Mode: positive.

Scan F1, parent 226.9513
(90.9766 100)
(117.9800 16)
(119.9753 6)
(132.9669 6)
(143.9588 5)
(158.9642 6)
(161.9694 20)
Reads as inorganic or metal-containing ion. (p = 0.80). Retention time: 12.4 min.

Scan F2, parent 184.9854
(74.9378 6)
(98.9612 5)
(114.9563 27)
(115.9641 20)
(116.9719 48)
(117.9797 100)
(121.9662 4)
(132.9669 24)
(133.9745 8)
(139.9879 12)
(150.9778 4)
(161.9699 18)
Reads as inorganic or metal-containing ion. (p = 0.80). Retention time: 12.5 min.

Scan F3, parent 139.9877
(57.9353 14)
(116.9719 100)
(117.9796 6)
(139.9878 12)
Reads as inorganic or metal-containing ion. (p = 0.80). Retention time: 12.5 min.

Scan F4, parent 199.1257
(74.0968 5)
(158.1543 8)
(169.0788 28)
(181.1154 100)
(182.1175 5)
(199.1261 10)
Precursor loses H2O to 181.1154. Retention time: 12.7 min.

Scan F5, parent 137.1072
(94.0652 3) C6H8N+ loss of C2H5N
(95.0602 4) C5H7N2+ loss of C3H6
(96.0558 3)
(97.0761 3) C5H9N2+ loss of C3H4
(108.0804 3) C7H10N+ loss of CH3N
(110.0718 4)
(110.0957 3) C7H12N+ loss of HCN
(120.0442 5)
(120.9587 3)
(137.1072 100) precursor
Likely formula C8H12N2 ([M+H]+, ion C8H13N2+). (p = 0.99). Retention time: 12.7 min.
Ranked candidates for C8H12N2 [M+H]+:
betahistine, CNCCc1ccccn1: 0.34
6-methyl-3,5,6,7-tetrahydro-2H-pyrrolo[2,3-b]pyridine, CC1CC=C2CCN=C2N1: 0.06
1,2,3,5,6,7-hexahydro-1,8-naphthyridine, C1=C2CCCN=C2NCC1: 0.05
other: 0.55

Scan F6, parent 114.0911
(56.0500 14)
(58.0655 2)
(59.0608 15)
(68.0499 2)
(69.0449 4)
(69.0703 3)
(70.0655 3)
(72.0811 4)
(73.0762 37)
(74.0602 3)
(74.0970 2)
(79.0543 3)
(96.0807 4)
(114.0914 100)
Likely formula C6H11NO ([M+H]+, ion C6H12NO+). Retention time: 12.7 min.

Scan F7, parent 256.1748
(89.0597 100) C4H9O2+
(133.0858 57) C6H13O3+
(151.0963 6) C6H15O4+
(177.1126 9) C8H17O4+ loss of C2H9NO2
(239.1490 42) C10H23O6+ loss of NH3
(240.1527 5)
Tentatively pentaethylene glycol, OCCOCCOCCOCCOCCO (C10H22O6, [M+NH4]+). Likely class: Organooxygen compounds. (p = 0.51). Retention time: 12.7 min.
Ranked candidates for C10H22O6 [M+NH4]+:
pentaethylene glycol, OCCOCCOCCOCCOCCO: 0.51
other: 0.49

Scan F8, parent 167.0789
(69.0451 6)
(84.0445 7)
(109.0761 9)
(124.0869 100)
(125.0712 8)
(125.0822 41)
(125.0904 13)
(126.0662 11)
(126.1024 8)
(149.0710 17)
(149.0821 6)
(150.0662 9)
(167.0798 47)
Unknown. Retention time: 12.7 min.

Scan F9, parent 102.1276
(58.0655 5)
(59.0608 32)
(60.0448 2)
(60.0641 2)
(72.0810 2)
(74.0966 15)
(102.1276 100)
Ion formula C6H16N+; adduct and structure open. Retention time: 12.7 min.

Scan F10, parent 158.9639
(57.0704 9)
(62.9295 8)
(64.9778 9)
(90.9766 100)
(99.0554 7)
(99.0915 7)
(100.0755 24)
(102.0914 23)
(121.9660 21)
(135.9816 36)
Reads as inorganic or metal-containing ion. A better scan would help confirm this. (p = 0.78). Retention time: 12.8 min.

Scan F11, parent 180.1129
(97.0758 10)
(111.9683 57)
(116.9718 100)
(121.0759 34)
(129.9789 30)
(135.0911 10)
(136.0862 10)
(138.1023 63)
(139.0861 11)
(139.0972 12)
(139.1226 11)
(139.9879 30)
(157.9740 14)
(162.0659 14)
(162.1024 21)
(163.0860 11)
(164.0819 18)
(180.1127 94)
Ion formula C9H14N3O+; adduct and structure open. A better scan would help confirm this. Retention time: 12.8 min.

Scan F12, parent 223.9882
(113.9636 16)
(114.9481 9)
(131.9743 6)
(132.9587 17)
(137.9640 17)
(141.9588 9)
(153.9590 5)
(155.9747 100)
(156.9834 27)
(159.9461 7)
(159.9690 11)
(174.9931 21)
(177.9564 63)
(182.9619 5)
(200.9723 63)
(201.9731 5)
Reads as inorganic or metal-containing ion. (p = 0.80). Retention time: 12.8 min.

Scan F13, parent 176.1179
(107.9669 4)
(118.0862 12)
(134.0706 9) C7H8N3+ loss of C3H6
(135.0662 3)
(135.0915 11) C8H11N2+ loss of C2H3N
(136.0868 11) C7H10N3+ loss of C3H4
(136.0994 8) C8H12N2+•
(148.0870 6) C8H10N3+ loss of C2H4
(148.1121 6)
(149.1070 3) C9H13N2+ loss of HCN
(153.9369 6)
(154.0972 4)
(158.0713 4)
(159.0665 4)
(159.0921 5) C10H11N2+ loss of NH3
(160.0866 3) C9H10N3+ loss of CH4
(161.0947 3) C9H11N3+•
(176.1182 100) precursor
Ion formula probably C10H14N3+. (p = 0.76). Retention time: 12.8 min.

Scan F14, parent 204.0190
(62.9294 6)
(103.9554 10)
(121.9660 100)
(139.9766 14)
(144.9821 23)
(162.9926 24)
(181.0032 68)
Reads as metal adduct ion. (p = 0.71). Retention time: 12.8 min.

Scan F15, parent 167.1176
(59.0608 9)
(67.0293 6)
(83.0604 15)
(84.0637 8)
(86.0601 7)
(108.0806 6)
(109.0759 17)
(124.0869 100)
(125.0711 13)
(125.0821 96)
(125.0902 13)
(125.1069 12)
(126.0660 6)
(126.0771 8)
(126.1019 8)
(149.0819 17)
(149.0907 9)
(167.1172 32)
Ion formula probably C9H15N2O+. This spectrum alone may not be enough to confirm it. Retention time: 12.8 min.

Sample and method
MS platform: Q Exactive
Run type: blank
Method: Kinetex 2.6 um C18
Study: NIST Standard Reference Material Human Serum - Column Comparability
Tags: GNPS, NIST, Serum, Chromatography
